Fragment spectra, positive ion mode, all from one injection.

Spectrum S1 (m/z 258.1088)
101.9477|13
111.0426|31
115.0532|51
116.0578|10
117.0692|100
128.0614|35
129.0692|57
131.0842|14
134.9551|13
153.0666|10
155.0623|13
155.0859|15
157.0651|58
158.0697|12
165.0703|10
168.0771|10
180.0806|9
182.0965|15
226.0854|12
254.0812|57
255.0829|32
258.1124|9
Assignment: Neutral losses: C5H7NO3 to 129.0692. RT 8.6 min.

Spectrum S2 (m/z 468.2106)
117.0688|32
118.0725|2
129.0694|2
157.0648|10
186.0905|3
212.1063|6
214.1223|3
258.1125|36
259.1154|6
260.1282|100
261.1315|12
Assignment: Fragment formulas: 260.1282 C15H18NO3+, 258.1125 C15H16NO3+, 117.0688 C9H9+. Best ion formula, uncertain: C25H30N3O6+. Estimated probability 0.51. RT 8.6 min.
Ranked candidates for C25H29N3O6 [M+H]+: CCOC(=O)C(CCc1ccccc1)N(N=O)C(C)C(=O)N1Cc2ccccc2CC1C(=O)O, p=0.19; other, p=0.81

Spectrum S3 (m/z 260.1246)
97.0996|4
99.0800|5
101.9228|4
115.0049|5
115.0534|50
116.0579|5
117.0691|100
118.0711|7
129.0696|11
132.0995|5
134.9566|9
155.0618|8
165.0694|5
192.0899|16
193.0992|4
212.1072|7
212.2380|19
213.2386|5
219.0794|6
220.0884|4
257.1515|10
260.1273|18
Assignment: Best ion formula, uncertain: C15H18NO3+. This scan alone may not settle the call. Estimated probability 0.71. RT 8.6 min.

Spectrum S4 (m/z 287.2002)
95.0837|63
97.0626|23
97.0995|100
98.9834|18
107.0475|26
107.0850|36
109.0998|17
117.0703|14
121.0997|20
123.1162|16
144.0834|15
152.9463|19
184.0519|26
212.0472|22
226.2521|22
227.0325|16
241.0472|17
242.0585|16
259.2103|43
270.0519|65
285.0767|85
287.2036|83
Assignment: By mass alone: 97.0995 C7H13+. RT 8.7 min.

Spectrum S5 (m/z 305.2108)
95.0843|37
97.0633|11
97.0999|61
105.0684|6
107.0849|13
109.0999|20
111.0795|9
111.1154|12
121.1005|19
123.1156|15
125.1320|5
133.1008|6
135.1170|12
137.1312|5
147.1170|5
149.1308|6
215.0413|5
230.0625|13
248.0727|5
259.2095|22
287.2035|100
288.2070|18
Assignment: Best ion formula, uncertain: C19H29O3+. This scan alone may not settle the call. Estimated probability 0.80. RT 8.7 min.

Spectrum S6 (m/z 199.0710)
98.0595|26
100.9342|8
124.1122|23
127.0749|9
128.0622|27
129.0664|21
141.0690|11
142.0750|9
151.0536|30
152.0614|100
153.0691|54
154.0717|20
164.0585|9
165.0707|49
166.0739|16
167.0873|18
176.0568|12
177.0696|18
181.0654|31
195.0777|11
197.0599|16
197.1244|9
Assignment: Unknown. RT 8.8 min.

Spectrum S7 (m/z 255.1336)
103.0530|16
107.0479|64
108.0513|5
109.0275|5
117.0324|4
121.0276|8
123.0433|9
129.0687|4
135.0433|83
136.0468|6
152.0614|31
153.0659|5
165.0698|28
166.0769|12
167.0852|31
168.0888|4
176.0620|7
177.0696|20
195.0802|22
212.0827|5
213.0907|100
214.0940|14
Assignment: Candidate ion formulas, none certain: C17H19O2+ 0.39. RT 8.8 min.

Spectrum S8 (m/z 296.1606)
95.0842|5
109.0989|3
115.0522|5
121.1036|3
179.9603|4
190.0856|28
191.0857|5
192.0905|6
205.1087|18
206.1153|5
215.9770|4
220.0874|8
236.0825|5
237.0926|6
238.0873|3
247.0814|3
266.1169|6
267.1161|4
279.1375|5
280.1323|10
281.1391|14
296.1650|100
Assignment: Fragment formulas: 280.1323 C18H18NO2+, 279.1375 C19H19O2+, 266.1169 C17H16NO2+, 190.0856 C11H12NO2+. Best ion formula, uncertain: C19H22NO2+. Estimated probability 0.59. RT 8.9 min.
Ranked candidates for C19H21NO2 [M+H]+: 6,7-dimethoxy-1-(2-phenylethyl)-3,4-dihydroisoquinoline, COc1cc2c(cc1OC)C(CCc1ccccc1)=NCC2, p=0.21; 6,7-dimethoxy-1-(1-phenylethyl)-3,4-dihydroisoquinoline, COc1cc2c(cc1OC)C(C(C)c1ccccc1)=NCC2, p=0.05; COc1cc2c(cc1OC)C(Cc1ccccc1C)=NCC2, p=0.04; other, p=0.70

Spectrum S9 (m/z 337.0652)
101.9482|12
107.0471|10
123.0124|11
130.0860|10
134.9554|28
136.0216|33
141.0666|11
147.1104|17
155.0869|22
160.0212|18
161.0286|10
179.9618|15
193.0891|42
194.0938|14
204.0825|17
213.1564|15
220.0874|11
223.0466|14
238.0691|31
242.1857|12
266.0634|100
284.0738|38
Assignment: Best ion formula, uncertain: C17H14NaO6+. This ion alone may not settle the call. Much of the strong signal is not assigned to this ion. RT 9.0 min.

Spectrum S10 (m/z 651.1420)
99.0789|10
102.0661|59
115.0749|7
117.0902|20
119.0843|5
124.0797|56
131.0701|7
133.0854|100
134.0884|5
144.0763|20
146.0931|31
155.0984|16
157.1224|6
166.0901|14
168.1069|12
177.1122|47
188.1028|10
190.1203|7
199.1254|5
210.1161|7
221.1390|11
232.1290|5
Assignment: Fragments: 117.0902 C6H13O2+, 115.0749 C6H11O2+, 99.0789 C6H11O+. Best ion formula, uncertain: C34H28NaO12+. Estimated probability 0.78. RT 9.1 min.

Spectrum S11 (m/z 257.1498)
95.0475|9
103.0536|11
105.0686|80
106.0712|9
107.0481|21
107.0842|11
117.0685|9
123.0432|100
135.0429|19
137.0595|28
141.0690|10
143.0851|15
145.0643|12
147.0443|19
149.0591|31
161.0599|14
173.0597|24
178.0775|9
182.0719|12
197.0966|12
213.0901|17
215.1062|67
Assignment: Candidate ion formulas, none certain: C17H21O2+ 0.46. RT 9.1 min.

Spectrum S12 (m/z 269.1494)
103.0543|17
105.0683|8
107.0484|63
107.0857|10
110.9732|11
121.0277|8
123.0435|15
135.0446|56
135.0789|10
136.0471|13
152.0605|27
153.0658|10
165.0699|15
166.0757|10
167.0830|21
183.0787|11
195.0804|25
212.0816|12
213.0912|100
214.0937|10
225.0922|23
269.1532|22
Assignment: Best ion formula, uncertain: C18H21O2+. This scan alone may not settle the call. Estimated probability 0.66. RT 9.2 min.

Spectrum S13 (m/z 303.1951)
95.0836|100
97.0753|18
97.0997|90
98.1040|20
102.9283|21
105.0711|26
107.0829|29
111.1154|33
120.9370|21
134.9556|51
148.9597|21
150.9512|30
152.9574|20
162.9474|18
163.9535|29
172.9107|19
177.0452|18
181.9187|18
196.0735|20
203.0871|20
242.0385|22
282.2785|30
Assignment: By mass alone: 111.1154 C8H15+, 97.0997 C7H13+. RT 9.3 min.

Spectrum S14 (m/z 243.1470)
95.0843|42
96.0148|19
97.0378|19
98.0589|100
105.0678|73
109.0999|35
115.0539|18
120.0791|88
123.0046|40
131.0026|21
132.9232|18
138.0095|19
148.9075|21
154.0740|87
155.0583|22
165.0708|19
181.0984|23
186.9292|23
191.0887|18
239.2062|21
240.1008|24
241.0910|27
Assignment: Best ion formula, uncertain: C15H19N2O+. This scan alone may not settle the call. Much of the strong signal is not assigned to this ion. RT 9.4 min.

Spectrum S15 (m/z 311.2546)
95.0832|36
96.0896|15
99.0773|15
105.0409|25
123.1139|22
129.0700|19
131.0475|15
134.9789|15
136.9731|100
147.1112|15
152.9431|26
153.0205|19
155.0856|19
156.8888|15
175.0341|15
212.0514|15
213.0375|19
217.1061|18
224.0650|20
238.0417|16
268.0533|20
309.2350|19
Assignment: Best ion formula, uncertain: C19H35O3+. This scan alone may not settle the call. Much of the strong signal is not assigned to this ion. RT 9.7 min.

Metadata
Organism or sample type: Photorhabdus or Xenorhabdus
MS platform: impact
Preparation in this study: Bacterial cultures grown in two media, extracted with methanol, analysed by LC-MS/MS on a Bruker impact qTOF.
Method: Bruker impact qTOF LC-MS/MS
Material: bacterial culture extract
Extract: methanol
Title: PhotoXeno Thai screen
Keywords: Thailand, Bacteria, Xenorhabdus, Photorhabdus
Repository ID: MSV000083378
